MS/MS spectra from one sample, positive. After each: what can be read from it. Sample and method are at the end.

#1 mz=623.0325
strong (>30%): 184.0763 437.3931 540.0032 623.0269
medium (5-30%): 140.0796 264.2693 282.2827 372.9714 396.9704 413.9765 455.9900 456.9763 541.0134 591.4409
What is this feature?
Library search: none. No confident formula. RT 563 s.

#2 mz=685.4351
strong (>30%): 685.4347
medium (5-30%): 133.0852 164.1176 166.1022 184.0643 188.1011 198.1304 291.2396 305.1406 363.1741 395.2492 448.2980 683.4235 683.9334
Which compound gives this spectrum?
Ion formula C42H63NaO4P+; adduct and structure open. This ion alone may not settle the call. RT 569 s.

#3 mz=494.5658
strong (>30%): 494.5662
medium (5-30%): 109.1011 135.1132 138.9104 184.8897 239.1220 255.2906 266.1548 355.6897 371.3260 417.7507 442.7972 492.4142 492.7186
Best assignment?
Ion formula probably C34H72N+. RT 584 s.

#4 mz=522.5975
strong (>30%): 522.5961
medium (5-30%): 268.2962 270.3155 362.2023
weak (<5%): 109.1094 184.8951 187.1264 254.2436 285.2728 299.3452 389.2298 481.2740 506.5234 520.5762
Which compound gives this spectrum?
Ion formula C36H76N+; adduct and structure open. RT 585 s.

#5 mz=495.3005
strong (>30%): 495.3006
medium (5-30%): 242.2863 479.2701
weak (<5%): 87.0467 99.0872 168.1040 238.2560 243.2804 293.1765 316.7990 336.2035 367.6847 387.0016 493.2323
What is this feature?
Ion formula probably C31H40N2NaO2+. This ion alone may not settle the call. RT 588 s.

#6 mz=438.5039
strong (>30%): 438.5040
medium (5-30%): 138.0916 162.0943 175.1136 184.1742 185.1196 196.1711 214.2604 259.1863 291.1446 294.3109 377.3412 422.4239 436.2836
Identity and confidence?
Ion formula probably C30H64N+. A better scan would help confirm this. Some main peaks are unassigned, so the spectrum may be mixed. RT 589 s.

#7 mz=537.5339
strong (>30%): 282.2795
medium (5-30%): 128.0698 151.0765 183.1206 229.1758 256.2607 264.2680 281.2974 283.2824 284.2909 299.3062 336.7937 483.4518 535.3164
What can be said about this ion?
Ion formula probably C34H69N2O2+. RT 604 s.
Structure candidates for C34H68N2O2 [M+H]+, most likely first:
N-[2-(hexadecanoylamino)ethyl]hexadecanamide, CCCCCCCCCCCCCCCC(=O)NCCNC(=O)CCCCCCCCCCCCCCC (20%)
something else (80%)
Peaks:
128.0698 = C6H10NO2+
151.0765 = C9H11O2+
264.2680 = C18H34N+
281.2974 = C18H37N2+
282.2795 = C18H36NO+
299.3062 = C18H39N2O+

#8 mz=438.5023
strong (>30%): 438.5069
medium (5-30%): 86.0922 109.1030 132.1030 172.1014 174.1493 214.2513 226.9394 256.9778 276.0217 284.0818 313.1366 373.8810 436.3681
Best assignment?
Ion formula probably C30H64N+. A better scan would help confirm this. RT 606 s.

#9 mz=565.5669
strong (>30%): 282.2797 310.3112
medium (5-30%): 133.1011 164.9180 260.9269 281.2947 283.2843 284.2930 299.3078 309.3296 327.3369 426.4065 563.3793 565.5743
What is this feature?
[M+H]+ of C36H72N2O2; a weak lead is N-[2-(hexadecanoylamino)ethyl]octadecanamide, CCCCCCCCCCCCCCCCCC(=O)NCCNC(=O)CCCCCCCCCCCCCCC or something close to it. RT 608 s.
Structure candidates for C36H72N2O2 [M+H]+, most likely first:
N-[2-(hexadecanoylamino)ethyl]octadecanamide, CCCCCCCCCCCCCCCCCC(=O)NCCNC(=O)CCCCCCCCCCCCCCC (69%)
something else (31%)
Peaks:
133.1011 = C10H13+
281.2947 = C18H37N2+
282.2797 = C18H36NO+
284.2930 = C18H38NO+
299.3078 = C18H39N2O+
310.3112 = C20H40NO+
327.3369 = C20H43N2O+

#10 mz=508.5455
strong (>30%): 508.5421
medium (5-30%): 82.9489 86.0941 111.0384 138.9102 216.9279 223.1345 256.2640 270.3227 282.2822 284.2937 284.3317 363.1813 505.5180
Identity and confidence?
Ion formula probably C34H70NO+. RT 608 s.

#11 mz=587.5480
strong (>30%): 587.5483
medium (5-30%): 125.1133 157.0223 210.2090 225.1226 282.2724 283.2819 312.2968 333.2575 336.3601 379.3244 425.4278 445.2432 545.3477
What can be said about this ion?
Ion formula probably C36H72N2NaO2+. This ion alone may not settle the call. RT 616 s.

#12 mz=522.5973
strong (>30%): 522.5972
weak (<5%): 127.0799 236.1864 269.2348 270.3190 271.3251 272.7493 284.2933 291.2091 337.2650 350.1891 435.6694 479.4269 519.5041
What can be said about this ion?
Ion formula probably C36H76N+. RT 617 s.

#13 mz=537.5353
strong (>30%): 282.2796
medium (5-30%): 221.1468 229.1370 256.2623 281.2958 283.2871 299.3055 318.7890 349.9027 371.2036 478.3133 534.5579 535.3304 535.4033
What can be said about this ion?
Ion C34H69N2O2+, likely [M+H]+ of C34H68N2O2; structure open. RT 617 s.
Structure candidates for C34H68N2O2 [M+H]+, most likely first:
N-[2-(hexadecanoylamino)ethyl]hexadecanamide, CCCCCCCCCCCCCCCC(=O)NCCNC(=O)CCCCCCCCCCCCCCC (38%)
2-hexyl-N-[2-(2-hexyldecanoylamino)ethyl]decanamide, CCCCCCCCC(CCCCCC)C(=O)NCCNC(=O)C(CCCCCC)CCCCCCCC (5%)
something else (57%)
Peaks:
256.2623 = C16H34NO+
281.2958 = C18H37N2+
282.2796 = C18H36NO+
299.3055 = C18H39N2O+

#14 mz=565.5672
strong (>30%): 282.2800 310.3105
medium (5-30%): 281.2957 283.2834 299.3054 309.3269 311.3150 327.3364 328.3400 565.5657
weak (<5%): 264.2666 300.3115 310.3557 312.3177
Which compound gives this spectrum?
[M+H]+ of C36H72N2O2; probably N-[2-(hexadecanoylamino)ethyl]octadecanamide, CCCCCCCCCCCCCCCCCC(=O)NCCNC(=O)CCCCCCCCCCCCCCC or a near isomer. RT 618 s.
Structure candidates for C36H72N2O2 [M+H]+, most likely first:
N-[2-(hexadecanoylamino)ethyl]octadecanamide, CCCCCCCCCCCCCCCCCC(=O)NCCNC(=O)CCCCCCCCCCCCCCC (72%)
something else (28%)
Peaks:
281.2957 = C18H37N2+
282.2800 = C18H36NO+
299.3054 = C18H39N2O+
309.3269 = C20H41N2+
310.3105 = C20H40NO+
327.3364 = C20H43N2O+
565.5657 = C36H73N2O2+ (precursor)

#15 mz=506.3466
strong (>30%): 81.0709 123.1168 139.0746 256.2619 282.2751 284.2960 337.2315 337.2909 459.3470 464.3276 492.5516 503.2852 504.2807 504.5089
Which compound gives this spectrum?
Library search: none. No confident formula. By mass alone: 123.1168 C9H15+, 81.0709 C6H9+. RT 622 s.

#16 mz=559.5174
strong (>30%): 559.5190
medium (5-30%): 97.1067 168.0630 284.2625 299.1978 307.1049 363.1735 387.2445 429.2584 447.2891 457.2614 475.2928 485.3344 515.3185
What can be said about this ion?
Ion formula probably C34H68N2NaO2+. This ion alone may not settle the call. RT 623 s.

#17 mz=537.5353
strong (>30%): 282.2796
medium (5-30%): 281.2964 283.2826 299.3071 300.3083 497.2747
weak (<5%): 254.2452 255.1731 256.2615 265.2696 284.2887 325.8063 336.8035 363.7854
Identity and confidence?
Ion C34H69N2O2+, likely [M+H]+ of C34H68N2O2; structure open. A better scan would help confirm this. RT 624 s.
Structure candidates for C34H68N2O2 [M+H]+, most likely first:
N-[2-(hexadecanoylamino)ethyl]hexadecanamide, CCCCCCCCCCCCCCCC(=O)NCCNC(=O)CCCCCCCCCCCCCCC (21%)
2-hexyl-N-[2-(2-hexyldecanoylamino)ethyl]decanamide, CCCCCCCCC(CCCCCC)C(=O)NCCNC(=O)C(CCCCCC)CCCCCCCC (3%)
something else (76%)
Peaks:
281.2964 = C18H37N2+
282.2796 = C18H36NO+
299.3071 = C18H39N2O+

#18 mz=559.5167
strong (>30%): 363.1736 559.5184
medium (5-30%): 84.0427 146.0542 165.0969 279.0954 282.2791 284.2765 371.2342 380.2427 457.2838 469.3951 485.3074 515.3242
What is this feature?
Ion formula probably C34H68N2NaO2+. This ion alone may not settle the call. RT 624 s.

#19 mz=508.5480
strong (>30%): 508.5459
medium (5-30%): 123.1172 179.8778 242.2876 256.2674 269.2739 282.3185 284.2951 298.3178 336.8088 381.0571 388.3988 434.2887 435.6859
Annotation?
Ion formula probably C34H70NO+. A better scan would help confirm this. Some main peaks are unassigned, so the spectrum may be mixed. RT 625 s.

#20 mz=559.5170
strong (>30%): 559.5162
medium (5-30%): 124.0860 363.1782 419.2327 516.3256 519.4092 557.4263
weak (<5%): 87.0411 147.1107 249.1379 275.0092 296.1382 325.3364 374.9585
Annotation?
Ion formula C34H68N2NaO2+; adduct and structure open. This ion alone may not settle the call. RT 627 s.

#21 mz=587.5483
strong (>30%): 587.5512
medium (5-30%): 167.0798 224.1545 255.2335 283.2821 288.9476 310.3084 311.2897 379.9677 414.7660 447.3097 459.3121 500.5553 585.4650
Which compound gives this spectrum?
Ion formula probably C36H72N2NaO2+. This ion alone may not settle the call. RT 646 s.

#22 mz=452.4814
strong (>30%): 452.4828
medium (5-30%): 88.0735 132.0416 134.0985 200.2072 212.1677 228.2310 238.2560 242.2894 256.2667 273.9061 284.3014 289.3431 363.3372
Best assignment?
Ion formula probably C30H62NO+. A better scan would help confirm this. RT 646 s.

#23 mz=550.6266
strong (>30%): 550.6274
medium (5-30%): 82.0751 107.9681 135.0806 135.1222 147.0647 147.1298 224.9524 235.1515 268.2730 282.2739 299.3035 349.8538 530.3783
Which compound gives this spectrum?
Ion formula probably C38H80N+. A better scan would help confirm this. Some main peaks are unassigned, so the spectrum may be mixed. RT 682 s.

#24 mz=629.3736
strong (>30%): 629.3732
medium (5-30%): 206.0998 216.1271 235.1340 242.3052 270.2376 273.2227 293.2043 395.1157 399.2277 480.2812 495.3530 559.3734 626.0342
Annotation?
Ion formula probably C38H55NaO4P+. This ion alone may not settle the call. RT 689 s.

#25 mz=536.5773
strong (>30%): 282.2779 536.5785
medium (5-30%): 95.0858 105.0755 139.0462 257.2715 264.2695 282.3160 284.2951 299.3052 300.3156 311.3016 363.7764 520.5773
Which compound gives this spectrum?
Ion formula probably C36H74NO+. RT 741 s.

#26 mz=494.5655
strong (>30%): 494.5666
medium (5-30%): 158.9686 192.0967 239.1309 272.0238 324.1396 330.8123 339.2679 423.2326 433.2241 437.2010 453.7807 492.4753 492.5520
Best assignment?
Ion formula probably C34H72N+. A better scan would help confirm this. RT 743 s.

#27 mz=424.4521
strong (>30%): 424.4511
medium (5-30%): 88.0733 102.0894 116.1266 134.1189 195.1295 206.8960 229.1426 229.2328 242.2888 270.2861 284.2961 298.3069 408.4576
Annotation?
Ion formula probably C28H58NO+. RT 744 s.

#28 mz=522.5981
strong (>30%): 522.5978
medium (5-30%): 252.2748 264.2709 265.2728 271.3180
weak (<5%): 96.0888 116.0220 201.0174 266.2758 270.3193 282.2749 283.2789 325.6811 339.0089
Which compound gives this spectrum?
Ion formula probably C36H76N+. RT 761 s.

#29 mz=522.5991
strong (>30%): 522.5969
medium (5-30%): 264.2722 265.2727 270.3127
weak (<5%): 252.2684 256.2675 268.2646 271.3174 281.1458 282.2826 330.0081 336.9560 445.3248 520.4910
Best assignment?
Ion formula probably C36H76N+. RT 763 s.

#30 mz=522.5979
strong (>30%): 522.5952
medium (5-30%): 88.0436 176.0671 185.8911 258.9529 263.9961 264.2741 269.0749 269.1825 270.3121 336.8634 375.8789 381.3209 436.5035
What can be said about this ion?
Ion formula probably C36H76N+. RT 779 s.

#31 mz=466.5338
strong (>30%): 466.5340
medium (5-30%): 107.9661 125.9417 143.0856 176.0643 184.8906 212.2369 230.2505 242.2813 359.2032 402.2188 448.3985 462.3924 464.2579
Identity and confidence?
Ion formula probably C32H68N+. A better scan would help confirm this. RT 786 s.

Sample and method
Source given for the study: Homo sapiens
Instrument: maXis
Preparation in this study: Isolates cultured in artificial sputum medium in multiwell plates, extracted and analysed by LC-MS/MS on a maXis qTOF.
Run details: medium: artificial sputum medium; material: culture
Project: CF Strains ASM Media
Keywords: Cystic Fibrosis, isolates, pathogen
